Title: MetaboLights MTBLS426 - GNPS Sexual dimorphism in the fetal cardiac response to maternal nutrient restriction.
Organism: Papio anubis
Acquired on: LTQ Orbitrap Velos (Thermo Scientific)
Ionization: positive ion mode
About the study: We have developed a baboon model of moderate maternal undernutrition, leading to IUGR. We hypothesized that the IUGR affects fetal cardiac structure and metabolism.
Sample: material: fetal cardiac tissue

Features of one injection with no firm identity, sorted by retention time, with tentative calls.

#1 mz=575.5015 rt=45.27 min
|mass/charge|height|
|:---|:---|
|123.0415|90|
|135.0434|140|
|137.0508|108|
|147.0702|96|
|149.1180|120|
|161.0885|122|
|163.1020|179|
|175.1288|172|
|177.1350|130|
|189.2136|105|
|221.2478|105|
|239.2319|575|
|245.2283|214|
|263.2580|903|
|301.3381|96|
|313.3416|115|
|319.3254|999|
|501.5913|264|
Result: The ion is C37H67O4+. A better scan would help confirm this. Much of the strong signal is not assigned to this ion.

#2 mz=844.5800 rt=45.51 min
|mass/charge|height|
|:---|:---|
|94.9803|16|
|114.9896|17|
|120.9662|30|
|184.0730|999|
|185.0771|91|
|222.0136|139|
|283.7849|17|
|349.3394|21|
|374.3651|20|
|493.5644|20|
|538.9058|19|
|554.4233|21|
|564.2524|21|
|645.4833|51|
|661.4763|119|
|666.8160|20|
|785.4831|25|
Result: Ion formula probably C49H83NO8P+.
Peak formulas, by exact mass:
  184.0730: C5H15NO4P+
  661.4763: C36H70O8P+ (loss of C13H13N)

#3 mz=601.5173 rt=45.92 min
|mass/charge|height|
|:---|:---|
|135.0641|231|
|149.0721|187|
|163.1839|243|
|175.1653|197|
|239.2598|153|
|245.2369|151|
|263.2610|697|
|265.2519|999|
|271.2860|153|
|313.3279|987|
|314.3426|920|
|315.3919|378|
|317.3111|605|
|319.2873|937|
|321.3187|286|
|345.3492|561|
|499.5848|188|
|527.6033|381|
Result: Ion formula probably C39H69O4+. A better scan would help confirm this. Much of the strong signal is not assigned to this ion.

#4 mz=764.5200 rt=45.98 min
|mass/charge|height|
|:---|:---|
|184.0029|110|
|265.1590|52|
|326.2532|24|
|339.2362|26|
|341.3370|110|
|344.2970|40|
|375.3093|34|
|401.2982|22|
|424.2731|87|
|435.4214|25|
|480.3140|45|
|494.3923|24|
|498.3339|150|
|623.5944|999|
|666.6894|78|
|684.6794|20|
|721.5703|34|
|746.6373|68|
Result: Ion formula probably C43H75NO8P+. Much of the strong signal is not assigned to this ion.

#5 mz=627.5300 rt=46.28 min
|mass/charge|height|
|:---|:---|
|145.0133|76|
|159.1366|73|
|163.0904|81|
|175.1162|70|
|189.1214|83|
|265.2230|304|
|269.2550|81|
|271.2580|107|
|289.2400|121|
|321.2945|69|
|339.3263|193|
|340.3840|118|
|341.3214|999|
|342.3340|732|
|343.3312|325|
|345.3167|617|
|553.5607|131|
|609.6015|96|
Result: The ion is C41H71O4+. A better scan would help confirm this.

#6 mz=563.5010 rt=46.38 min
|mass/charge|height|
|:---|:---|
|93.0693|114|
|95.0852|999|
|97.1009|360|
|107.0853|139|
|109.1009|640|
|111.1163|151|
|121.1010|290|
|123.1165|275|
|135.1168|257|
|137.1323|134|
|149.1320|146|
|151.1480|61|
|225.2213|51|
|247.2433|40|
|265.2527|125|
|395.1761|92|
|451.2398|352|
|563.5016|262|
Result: Ion formula probably C36H67O4+.
Peak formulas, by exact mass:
  93.0693: C7H9+
  95.0852: C7H11+
  97.1009: C7H13+
  107.0853: C8H11+
  109.1009: C8H13+
  111.1163: C8H15+
  121.1010: C9H13+
  123.1165: C9H15+
  135.1168: C10H15+
  137.1323: C10H17+
  149.1320: C11H17+
  151.1480: C11H19+
  225.2213: C15H29O+
  265.2527: C18H33O+
  563.5016: C36H67O4+ (precursor)

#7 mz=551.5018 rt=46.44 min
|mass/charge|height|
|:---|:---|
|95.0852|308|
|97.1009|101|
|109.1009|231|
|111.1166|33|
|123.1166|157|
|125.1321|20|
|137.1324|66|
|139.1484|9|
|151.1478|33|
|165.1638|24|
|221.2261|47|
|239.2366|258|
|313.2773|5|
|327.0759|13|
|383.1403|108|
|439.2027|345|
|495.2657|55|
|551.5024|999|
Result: The ion is C35H67O4+. Likely class: Glycerolipids.
Peak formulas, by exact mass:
  95.0852: C7H11+
  97.1009: C7H13+
  109.1009: C8H13+
  111.1166: C8H15+
  123.1166: C9H15+
  125.1321: C9H17+
  137.1324: C10H17+
  151.1478: C11H19+
  165.1638: C12H21+
  221.2261: C16H29+
  239.2366: C16H31O+
  551.5024: C35H67O4+ (precursor)

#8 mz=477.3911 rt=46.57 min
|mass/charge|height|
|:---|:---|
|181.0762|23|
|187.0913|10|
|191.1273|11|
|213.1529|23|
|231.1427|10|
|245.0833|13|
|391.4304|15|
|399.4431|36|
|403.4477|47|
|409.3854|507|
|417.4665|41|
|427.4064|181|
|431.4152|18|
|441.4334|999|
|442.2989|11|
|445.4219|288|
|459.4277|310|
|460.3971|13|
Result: The ion is C30H53O4+. A better scan would help confirm this. Much of the strong signal is not assigned to this ion.

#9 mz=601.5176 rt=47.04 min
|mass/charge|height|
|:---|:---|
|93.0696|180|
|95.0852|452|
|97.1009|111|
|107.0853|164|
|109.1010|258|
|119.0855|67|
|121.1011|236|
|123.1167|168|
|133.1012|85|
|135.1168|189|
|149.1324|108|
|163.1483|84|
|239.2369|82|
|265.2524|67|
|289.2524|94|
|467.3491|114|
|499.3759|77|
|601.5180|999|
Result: Ion C39H69O4+, likely [M+H-H2O]+ of C39H70O5; structure open.
Peak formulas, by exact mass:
  93.0696: C7H9+
  95.0852: C7H11+
  97.1009: C7H13+
  107.0853: C8H11+
  109.1010: C8H13+
  119.0855: C9H11+
  121.1011: C9H13+
  123.1167: C9H15+
  133.1012: C10H13+
  135.1168: C10H15+
  149.1324: C11H17+
  163.1483: C12H19+
  239.2369: C16H31O+
  265.2524: C18H33O+
  289.2524: C20H33O+
  601.5180: C39H69O4+ (precursor)

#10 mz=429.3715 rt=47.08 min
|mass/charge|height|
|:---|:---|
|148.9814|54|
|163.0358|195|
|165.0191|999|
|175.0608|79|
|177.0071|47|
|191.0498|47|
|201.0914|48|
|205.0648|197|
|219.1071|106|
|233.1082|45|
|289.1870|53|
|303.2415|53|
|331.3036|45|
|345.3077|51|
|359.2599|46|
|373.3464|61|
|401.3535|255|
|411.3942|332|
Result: The ion is C29H49O2+. A better scan would help confirm this. Much of the strong signal is not assigned to this ion.

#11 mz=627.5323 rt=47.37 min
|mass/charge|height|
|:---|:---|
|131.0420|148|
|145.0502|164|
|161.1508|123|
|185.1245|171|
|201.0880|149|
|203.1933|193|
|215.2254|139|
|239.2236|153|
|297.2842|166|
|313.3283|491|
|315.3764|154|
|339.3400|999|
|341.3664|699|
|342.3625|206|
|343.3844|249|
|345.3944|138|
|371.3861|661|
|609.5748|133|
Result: The ion is C41H71O4+. A better scan would help confirm this. Much of the strong signal is not assigned to this ion.

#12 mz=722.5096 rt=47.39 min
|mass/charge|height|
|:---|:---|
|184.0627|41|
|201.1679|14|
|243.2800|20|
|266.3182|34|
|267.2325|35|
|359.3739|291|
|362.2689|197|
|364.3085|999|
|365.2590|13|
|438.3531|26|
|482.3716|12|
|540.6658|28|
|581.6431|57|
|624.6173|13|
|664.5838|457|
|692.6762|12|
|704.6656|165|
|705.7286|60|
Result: The ion is C41H73NO7P+. Likely class: Glycerophospholipids. A better scan would help confirm this.
Peak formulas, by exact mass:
  362.2689: C22H36NO3+

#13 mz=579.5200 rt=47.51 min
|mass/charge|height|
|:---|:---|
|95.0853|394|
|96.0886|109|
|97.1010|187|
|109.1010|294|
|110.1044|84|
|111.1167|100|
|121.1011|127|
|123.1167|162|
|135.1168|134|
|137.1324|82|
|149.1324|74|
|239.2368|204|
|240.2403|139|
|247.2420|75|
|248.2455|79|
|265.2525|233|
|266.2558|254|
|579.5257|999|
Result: Low-mass fragments fit 149.1324 C11H17+, 137.1324 C10H17+, 135.1168 C10H15+, 123.1167 C9H15+, 121.1011 C9H13+, 111.1167 C8H15+, 109.1010 C8H13+, 97.1010 C7H13+, 95.0853 C7H11+. No confident formula. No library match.

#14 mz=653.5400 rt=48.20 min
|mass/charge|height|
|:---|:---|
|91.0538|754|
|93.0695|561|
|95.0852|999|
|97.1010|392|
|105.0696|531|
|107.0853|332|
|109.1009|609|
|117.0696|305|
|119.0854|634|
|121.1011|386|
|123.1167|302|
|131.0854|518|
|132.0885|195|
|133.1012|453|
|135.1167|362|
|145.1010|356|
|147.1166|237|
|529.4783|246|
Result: Low-mass fragments fit 147.1166 C11H15+, 145.1010 C11H13+, 135.1167 C10H15+, 133.1012 C10H13+, 131.0854 C10H11+, 123.1167 C9H15+, 121.1011 C9H13+, 119.0854 C9H11+, 117.0696 C9H9+, 109.1009 C8H13+, 107.0853 C8H11+, 105.0696 C8H9+, 97.1010 C7H13+, 95.0852 C7H11+, 93.0695 C7H9+, 91.0538 C7H7+. Often a marker: 91.0538 (benzyl or tropylium); isomers are possible. No confident formula. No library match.

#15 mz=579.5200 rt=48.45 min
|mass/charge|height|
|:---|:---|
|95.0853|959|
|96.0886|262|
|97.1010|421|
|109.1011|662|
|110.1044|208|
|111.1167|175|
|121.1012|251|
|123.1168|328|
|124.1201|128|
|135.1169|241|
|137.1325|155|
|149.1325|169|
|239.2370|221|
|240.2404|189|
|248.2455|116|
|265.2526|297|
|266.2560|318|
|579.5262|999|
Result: Low-mass fragments fit 149.1325 C11H17+, 137.1325 C10H17+, 135.1169 C10H15+, 123.1168 C9H15+, 121.1012 C9H13+, 111.1167 C8H15+, 109.1011 C8H13+, 97.1010 C7H13+, 95.0853 C7H11+. No confident formula. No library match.
